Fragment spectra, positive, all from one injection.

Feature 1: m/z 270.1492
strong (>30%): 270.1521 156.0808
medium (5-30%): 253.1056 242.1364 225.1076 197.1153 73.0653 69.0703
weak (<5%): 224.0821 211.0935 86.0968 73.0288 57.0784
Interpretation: By mass alone: 156.0808 C11H10N+, 86.0968 C5H12N+, 73.0653 C4H9O+, 73.0288 C3H5O2+, 69.0703 C5H9+. No formula scored well. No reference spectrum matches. RT = 2.4 min

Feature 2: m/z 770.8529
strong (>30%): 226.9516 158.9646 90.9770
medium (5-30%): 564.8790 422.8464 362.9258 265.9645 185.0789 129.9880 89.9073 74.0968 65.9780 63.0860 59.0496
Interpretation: By mass alone: 74.0968 C4H12N+, 59.0496 C3H7O+. No formula scored well. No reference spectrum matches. RT = 6.2 min

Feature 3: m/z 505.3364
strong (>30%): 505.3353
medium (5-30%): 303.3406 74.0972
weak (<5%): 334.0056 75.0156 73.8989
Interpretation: Tentative composition C24H50NaO9+. Another ion of the same compound would help confirm this. RT = 3.5 min

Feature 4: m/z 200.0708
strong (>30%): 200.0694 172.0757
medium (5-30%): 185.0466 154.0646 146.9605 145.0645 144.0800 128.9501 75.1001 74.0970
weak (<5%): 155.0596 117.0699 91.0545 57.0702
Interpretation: Precursor loses CO to 172.0757. Ranked ion formulas (unconfirmed): C12H10NO2+, score 0.82. If C12H10NO2+: peaks explained: 172.0757 C11H10NO+, 154.0646 C11H8N+, 145.0645 C10H9O+, 117.0699 C9H9+, 91.0545 C7H7+. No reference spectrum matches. RT = 2.6 min

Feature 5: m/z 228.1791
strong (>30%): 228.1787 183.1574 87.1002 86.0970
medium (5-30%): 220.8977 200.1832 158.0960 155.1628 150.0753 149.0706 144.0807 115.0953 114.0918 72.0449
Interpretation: The ion is C12H23N2O2+. The selected precursor is its M+1 isotope peak. RT = 2.5 min

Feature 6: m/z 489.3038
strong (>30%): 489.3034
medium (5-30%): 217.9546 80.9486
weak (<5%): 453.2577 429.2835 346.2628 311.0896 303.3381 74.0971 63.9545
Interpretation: The ion is C23H46NaO9+. Another ion of the same compound would help confirm this. RT = 4.0 min

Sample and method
Sample origin: Bacillus subtilis
Study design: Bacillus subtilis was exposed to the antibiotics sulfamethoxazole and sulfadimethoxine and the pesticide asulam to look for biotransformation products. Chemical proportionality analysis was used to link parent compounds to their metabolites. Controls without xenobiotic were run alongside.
Treatment: sulfamethoxazole
Data set: ChemProp2-Xenobiotic Metabolism
Keywords: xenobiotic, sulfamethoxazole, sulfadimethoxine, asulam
